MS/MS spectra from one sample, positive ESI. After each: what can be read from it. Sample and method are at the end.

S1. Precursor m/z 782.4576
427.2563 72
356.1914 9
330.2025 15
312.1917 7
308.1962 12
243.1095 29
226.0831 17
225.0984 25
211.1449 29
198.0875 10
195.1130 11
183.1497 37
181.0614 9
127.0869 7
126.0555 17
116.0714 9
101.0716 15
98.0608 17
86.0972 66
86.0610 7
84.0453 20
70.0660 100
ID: Low-mass fragments fit 127.0869 C6H11N2O+, 126.0555 C6H8NO2+, 116.0714 C5H10NO2+, 101.0716 C4H9N2O+, 98.0608 C5H8NO+, 86.0972 C5H12N+, 84.0453 C4H6NO+. Commonly read as 86.0972 (leucine or isoleucine immonium), 84.0453 (glutamate or glutamine fragment), though other structures fit. RT = 264 s

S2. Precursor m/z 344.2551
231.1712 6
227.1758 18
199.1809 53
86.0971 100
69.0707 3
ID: [M+H]+ of C17H33N3O4; a weak lead is Leu-Ile-Val, CCC(C)C(NC(=O)C(N)CC(C)C)C(=O)NC(C(=O)O)C(C)C or something close to it. (p = 0.52). RT = 219 s.
Ranked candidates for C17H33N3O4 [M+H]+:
0.18 Ile-Ile-Val, CCC(C)C(N)C(=O)NC(C(=O)NC(C(=O)O)C(C)C)C(C)CC
0.07 Leu-Ile-Val, CCC(C)C(NC(=O)C(N)CC(C)C)C(=O)NC(C(=O)O)C(C)C
0.07 Ile-Leu-Val, CCC(C)C(N)C(=O)NC(CC(C)C)C(=O)NC(C(=O)O)C(C)C
0.05 Leu-Leu-Val, CC(C)CC(N)C(=O)NC(CC(C)C)C(=O)NC(C(=O)O)C(C)C
0.63 none of these
Assigned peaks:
86.0971 = C5H12N+
199.1809 = C11H23N2O+
227.1758 = C12H23N2O2+
231.1712 = C11H23N2O3+

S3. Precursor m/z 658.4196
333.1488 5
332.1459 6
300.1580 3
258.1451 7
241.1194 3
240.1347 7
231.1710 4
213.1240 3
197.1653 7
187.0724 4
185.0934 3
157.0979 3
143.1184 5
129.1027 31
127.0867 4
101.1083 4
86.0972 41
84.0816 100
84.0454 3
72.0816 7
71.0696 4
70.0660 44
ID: Low-mass fragments fit 143.1184 C7H15N2O+, 129.1027 C6H13N2O+, 86.0972 C5H12N+, 84.0816 C5H10N+, 72.0816 C4H10N+. Commonly read as 86.0972 (leucine or isoleucine immonium), 84.0816 (lysine or pipecolate immonium), though other structures fit. RT = 209 s

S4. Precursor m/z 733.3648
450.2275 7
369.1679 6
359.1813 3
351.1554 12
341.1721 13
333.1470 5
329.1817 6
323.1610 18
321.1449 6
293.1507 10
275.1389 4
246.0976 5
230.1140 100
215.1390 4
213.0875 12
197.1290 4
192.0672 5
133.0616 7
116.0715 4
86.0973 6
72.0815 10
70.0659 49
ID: Low-mass fragments fit 86.0973 C5H12N+, 72.0815 C4H10N+, 70.0659 C4H8N+. Commonly read as 70.0659 (proline immonium), though other structures fit. RT = 149 s

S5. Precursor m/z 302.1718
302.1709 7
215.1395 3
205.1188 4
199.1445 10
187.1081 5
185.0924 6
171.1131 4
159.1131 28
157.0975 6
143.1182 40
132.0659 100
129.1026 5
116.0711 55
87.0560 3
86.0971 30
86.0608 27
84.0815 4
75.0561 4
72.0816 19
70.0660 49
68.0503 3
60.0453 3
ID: [M+H]+ of C13H23N3O5; a weak lead is Ser-Val-Pro, CC(C)C(NC(=O)C(N)CO)C(=O)N1CCCC1C(=O)O or something close to it. Class: Carboxylic acids and derivatives. (p = 0.64). RT = 59 s.
Ranked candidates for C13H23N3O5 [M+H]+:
0.64 Ser-Val-Pro, CC(C)C(NC(=O)C(N)CO)C(=O)N1CCCC1C(=O)O
0.36 none of these
Assigned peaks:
70.0660 = C4H8N+
72.0816 = C4H10N+
75.0561 = C2H7N2O+
86.0608 = C4H8NO+
86.0971 = C5H12N+
116.0711 = C5H10NO2+
129.1026 = C6H13N2O+
132.0659 = C5H10NO3+
143.1182 = C7H15N2O+
157.0975 = C7H13N2O2+
159.1131 = C7H15N2O2+
171.1131 = C8H15N2O2+
185.0924 = C8H13N2O3+
187.1081 = C8H15N2O3+
199.1445 = C10H19N2O2+
205.1188 = C8H17N2O4+ loss of C5H7NO
302.1709 = C13H24N3O5+ (precursor)

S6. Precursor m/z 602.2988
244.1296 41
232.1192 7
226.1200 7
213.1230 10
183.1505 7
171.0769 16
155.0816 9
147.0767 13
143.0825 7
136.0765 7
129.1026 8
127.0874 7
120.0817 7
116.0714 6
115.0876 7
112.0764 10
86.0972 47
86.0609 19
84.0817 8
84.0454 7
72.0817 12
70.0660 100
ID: Low-mass fragments fit 171.0769 C7H11N2O3+, 147.0767 C5H11N2O3+, 143.0825 C6H11N2O2+, 136.0765 C8H10NO+, 129.1026 C6H13N2O+, 127.0874 C6H11N2O+, 120.0817 C8H10N+, 116.0714 C5H10NO2+, 115.0876 C5H11N2O+, 112.0764 C6H10NO+, 86.0972 C5H12N+, 86.0609 C4H8NO+, 84.0817 C5H10N+. Commonly read as 86.0972 (leucine or isoleucine immonium), though other structures fit. RT = 241 s

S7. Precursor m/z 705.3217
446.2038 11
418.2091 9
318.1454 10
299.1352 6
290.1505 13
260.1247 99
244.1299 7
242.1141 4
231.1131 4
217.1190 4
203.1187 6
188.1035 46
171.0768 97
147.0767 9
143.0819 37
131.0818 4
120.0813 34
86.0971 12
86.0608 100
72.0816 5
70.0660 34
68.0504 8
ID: C31H45N8O11+; most likely C31H44N8O11 as [M+H]+. No structure assigned. (p = 0.89). RT = 218 s.
Assigned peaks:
68.0504 = C4H6N+
70.0660 = C4H8N+
72.0816 = C4H10N+
86.0608 = C4H8NO+
86.0971 = C5H12N+
120.0813 = C8H10N+
131.0818 = C5H11N2O2+
143.0819 = C6H11N2O2+
147.0767 = C5H11N2O3+
171.0768 = C7H11N2O3+
188.1035 = C7H14N3O3+
203.1187 = C12H15N2O+
217.1190 = C9H17N2O4+
231.1131 = C13H15N2O2+
244.1299 = C10H18N3O4+
260.1247 = C10H18N3O5+
290.1505 = C15H20N3O3+
318.1454 = C16H20N3O4+

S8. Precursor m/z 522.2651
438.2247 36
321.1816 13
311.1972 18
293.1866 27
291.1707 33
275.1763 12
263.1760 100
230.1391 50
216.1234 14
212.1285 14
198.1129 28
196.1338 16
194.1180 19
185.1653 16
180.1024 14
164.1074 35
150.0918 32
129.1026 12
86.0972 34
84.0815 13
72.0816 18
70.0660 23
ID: Low-mass fragments fit 164.1074 C10H14NO+, 150.0918 C9H12NO+, 129.1026 C6H13N2O+, 86.0972 C5H12N+, 84.0815 C5H10N+, 72.0816 C4H10N+, 70.0660 C4H8N+. Commonly read as 86.0972 (leucine or isoleucine immonium), 70.0660 (proline immonium), though other structures fit. RT = 67 s

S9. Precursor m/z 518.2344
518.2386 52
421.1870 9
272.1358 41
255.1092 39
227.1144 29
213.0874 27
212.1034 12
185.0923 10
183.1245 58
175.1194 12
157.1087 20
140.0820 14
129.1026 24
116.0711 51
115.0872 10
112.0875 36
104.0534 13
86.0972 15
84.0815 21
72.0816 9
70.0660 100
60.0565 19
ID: Low-mass fragments fit 157.1087 C6H13N4O+, 140.0820 C6H10N3O+, 129.1026 C6H13N2O+, 116.0711 C5H10NO2+, 115.0872 C5H11N2O+, 112.0875 C5H10N3+, 86.0972 C5H12N+, 84.0815 C5H10N+, 72.0816 C4H10N+, 70.0660 C4H8N+. Commonly read as 84.0815 (lysine or pipecolate immonium), 70.0660 (proline immonium), though other structures fit. RT = 59 s

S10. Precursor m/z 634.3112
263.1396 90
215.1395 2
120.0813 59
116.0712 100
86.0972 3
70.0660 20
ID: Formula candidates: C33H45N3NaO8+ (score 0.25, explains 84%). Low-mass fragments fit 120.0813 C8H10N+, 116.0712 C5H10NO2+. Commonly read as 120.0813 (phenylalanine immonium), though other structures fit. RT = 204 s

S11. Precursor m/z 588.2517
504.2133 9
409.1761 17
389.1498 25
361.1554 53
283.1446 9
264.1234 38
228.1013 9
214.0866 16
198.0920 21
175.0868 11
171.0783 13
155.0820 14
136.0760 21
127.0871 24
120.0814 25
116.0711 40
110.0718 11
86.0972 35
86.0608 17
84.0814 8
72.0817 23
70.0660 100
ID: Low-mass fragments fit 155.0820 C7H11N2O2+, 136.0760 C8H10NO+, 127.0871 C6H11N2O+, 120.0814 C8H10N+, 116.0711 C5H10NO2+, 110.0718 C5H8N3+, 86.0972 C5H12N+, 86.0608 C4H8NO+, 84.0814 C5H10N+. Commonly read as 136.0760 (tyrosine immonium), 120.0814 (phenylalanine immonium), 86.0972 (leucine or isoleucine immonium), though other structures fit. RT = 231 s

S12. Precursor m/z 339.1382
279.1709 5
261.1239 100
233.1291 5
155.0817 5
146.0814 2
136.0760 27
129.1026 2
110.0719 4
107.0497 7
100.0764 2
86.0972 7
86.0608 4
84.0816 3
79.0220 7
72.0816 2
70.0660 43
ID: Formula candidates: C16H23N2O4S+ (score 0.67, explains 96%). The first would be C16H22N2O4S as [M+H]+. Under C16H23N2O4S+: peaks explained: 279.1709 C15H23N2O3+, 261.1239 C14H17N2O3+, 233.1291 C13H17N2O2+, 155.0817 C7H11N2O2+, 136.0760 C8H10NO+, 107.0497 C7H7O+, 86.0972 C5H12N+, 86.0608 C4H8NO+, 79.0220 C2H7OS+, 70.0660 C4H8N+. RT = 183 s

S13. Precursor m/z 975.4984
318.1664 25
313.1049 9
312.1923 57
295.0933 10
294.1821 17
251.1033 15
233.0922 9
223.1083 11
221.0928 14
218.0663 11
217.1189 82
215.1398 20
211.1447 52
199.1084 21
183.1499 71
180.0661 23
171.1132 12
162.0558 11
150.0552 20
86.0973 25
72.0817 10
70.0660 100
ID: Low-mass fragments fit 171.1132 C8H15N2O2+, 86.0973 C5H12N+, 70.0660 C4H8N+. Commonly read as 86.0973 (leucine or isoleucine immonium), 70.0660 (proline immonium), though other structures fit. RT = 271 s

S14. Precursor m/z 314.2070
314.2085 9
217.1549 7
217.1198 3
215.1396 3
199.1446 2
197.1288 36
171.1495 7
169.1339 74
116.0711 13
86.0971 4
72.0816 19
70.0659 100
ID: [M+H]+ of C15H27N3O4; probably Pro-Val-Val, CC(C)C(NC(=O)C(NC(=O)C1CCCN1)C(C)C)C(=O)O or a near isomer. (p = 0.74). RT = 81 s.
Ranked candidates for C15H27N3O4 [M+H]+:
0.74 Pro-Val-Val, CC(C)C(NC(=O)C(NC(=O)C1CCCN1)C(C)C)C(=O)O
0.26 none of these
Assigned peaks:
70.0659 = C4H8N+
72.0816 = C4H10N+
116.0711 = C5H10NO2+
169.1339 = C9H17N2O+
171.1495 = C9H19N2O+
197.1288 = C10H17N2O2+
217.1549 = C10H21N2O3+ loss of C5H7NO
314.2085 = C15H28N3O4+ (precursor)

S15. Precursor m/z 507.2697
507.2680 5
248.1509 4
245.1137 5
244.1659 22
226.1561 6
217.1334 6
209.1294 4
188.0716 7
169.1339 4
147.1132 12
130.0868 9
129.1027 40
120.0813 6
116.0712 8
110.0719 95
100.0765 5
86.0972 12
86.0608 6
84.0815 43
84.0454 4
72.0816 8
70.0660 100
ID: Low-mass fragments fit 147.1132 C6H15N2O2+, 130.0868 C6H12NO2+, 129.1027 C6H13N2O+, 120.0813 C8H10N+, 116.0712 C5H10NO2+, 110.0719 C5H8N3+, 86.0972 C5H12N+, 86.0608 C4H8NO+, 84.0815 C5H10N+, 72.0816 C4H10N+, 70.0660 C4H8N+. Commonly read as 110.0719 (histidine immonium), 84.0815 (lysine or pipecolate immonium), 70.0660 (proline immonium), though other structures fit. RT = 95 s

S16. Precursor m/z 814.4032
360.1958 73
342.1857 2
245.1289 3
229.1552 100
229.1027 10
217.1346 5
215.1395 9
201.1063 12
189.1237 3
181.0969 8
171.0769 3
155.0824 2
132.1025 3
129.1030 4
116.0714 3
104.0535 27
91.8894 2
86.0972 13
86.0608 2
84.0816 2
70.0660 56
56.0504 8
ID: Low-mass fragments fit 86.0972 C5H12N+, 70.0660 C4H8N+. Commonly read as 70.0660 (proline immonium), though other structures fit. RT = 207 s

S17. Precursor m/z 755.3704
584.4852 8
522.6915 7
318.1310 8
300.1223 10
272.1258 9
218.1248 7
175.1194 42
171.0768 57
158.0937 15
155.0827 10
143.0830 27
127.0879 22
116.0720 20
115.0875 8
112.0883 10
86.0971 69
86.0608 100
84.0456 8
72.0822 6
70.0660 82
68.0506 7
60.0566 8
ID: Low-mass fragments fit 171.0768 C7H11N2O3+, 115.0875 C5H11N2O+, 86.0971 C5H12N+, 86.0608 C4H8NO+, 70.0660 C4H8N+. Commonly read as 86.0971 (leucine or isoleucine immonium), 70.0660 (proline immonium), though other structures fit. RT = 173 s

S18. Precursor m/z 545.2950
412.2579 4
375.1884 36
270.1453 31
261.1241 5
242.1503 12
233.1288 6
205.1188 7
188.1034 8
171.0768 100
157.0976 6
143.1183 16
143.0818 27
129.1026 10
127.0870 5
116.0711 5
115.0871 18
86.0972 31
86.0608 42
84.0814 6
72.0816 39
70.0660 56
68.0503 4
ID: Low-mass fragments fit 171.0768 C7H11N2O3+, 157.0976 C7H13N2O2+, 143.1183 C7H15N2O+, 143.0818 C6H11N2O2+, 129.1026 C6H13N2O+, 127.0870 C6H11N2O+, 115.0871 C5H11N2O+, 86.0972 C5H12N+, 86.0608 C4H8NO+, 84.0814 C5H10N+, 72.0816 C4H10N+. Commonly read as 86.0972 (leucine or isoleucine immonium), though other structures fit. RT = 196 s

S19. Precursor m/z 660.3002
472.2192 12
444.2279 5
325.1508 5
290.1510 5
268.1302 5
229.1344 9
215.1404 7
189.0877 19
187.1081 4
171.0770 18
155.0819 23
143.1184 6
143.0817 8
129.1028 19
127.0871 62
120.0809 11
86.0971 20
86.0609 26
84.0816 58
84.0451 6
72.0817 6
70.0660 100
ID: Ion formula probably C30H42N7O10+. (p = 0.59). RT = 199 s.
Assigned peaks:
70.0660 = C4H8N+
72.0817 = C4H10N+
84.0451 = C4H6NO+
84.0816 = C5H10N+
86.0609 = C4H8NO+
86.0971 = C5H12N+
120.0809 = C8H10N+
127.0871 = C6H11N2O+
129.1028 = C6H13N2O+
143.0817 = C6H11N2O2+
143.1184 = C7H15N2O+
155.0819 = C7H11N2O2+
171.0770 = C7H11N2O3+
189.0877 = C7H13N2O4+
215.1404 = C10H19N2O3+
229.1344 = C14H17N2O+
268.1302 = C12H18N3O4+
290.1510 = C15H20N3O3+

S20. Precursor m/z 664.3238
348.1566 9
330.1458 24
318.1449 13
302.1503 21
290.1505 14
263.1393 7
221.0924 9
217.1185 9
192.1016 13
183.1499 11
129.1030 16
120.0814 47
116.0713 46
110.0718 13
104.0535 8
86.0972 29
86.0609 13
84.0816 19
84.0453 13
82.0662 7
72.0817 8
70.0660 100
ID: Low-mass fragments fit 129.1030 C6H13N2O+, 120.0814 C8H10N+, 116.0713 C5H10NO2+, 110.0718 C5H8N3+, 86.0972 C5H12N+, 86.0609 C4H8NO+, 84.0816 C5H10N+. Commonly read as 120.0814 (phenylalanine immonium), 86.0972 (leucine or isoleucine immonium), 84.0816 (lysine or pipecolate immonium), though other structures fit. RT = 239 s

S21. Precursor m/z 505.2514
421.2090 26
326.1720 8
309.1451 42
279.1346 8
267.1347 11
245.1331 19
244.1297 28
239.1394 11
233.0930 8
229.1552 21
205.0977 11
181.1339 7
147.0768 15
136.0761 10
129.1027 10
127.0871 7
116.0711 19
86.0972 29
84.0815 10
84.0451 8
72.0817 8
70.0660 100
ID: Low-mass fragments fit 147.0768 C5H11N2O3+, 136.0761 C8H10NO+, 129.1027 C6H13N2O+, 127.0871 C6H11N2O+, 116.0711 C5H10NO2+, 86.0972 C5H12N+, 84.0815 C5H10N+, 84.0451 C4H6NO+. Commonly read as 86.0972 (leucine or isoleucine immonium), though other structures fit. RT = 72 s

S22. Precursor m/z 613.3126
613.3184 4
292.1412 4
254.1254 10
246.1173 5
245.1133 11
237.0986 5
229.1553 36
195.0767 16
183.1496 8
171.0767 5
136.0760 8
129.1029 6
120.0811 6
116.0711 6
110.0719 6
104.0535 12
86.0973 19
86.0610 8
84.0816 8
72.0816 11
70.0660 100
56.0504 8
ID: Low-mass fragments fit 136.0760 C8H10NO+, 129.1029 C6H13N2O+, 120.0811 C8H10N+, 116.0711 C5H10NO2+, 110.0719 C5H8N3+, 86.0973 C5H12N+, 84.0816 C5H10N+, 72.0816 C4H10N+. Commonly read as 86.0973 (leucine or isoleucine immonium), though other structures fit. RT = 260 s

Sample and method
Species: Bacteroides vulgatus
Mass spectrometer: Q Exactive
Method: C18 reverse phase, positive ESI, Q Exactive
Treatment: chemical mixture added
Strain: ATCC 8482
Time: 24 h
Extract: methanol-water 4:1
Project: Human Gut Bacteria Pilot Biotransformation.
Accession: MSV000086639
